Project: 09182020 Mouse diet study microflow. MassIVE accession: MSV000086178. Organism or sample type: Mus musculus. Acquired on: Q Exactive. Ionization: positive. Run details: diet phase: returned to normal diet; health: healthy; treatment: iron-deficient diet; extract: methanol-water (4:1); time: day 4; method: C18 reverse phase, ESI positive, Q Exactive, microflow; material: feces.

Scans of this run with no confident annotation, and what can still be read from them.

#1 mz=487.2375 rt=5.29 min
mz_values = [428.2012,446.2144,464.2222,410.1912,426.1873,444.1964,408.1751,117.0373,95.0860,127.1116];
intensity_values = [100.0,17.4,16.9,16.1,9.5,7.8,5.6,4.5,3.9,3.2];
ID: Ranked ion formulas (unconfirmed): C25H35N4O4S+, score 0.08.

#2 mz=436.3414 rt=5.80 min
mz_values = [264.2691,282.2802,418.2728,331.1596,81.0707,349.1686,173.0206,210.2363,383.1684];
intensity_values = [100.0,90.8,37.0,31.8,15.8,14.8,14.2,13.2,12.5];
label = ["C18H34N+","C18H36NO+","","","C6H9+","","","",""]
ID: Tentative composition C26H46NO4+.

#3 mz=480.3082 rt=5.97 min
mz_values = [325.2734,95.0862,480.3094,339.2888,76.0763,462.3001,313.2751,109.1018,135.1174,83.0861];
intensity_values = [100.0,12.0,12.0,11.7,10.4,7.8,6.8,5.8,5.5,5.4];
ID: C23H47NO7P+; most likely C23H46NO7P as [M+H]+. No structure assigned.
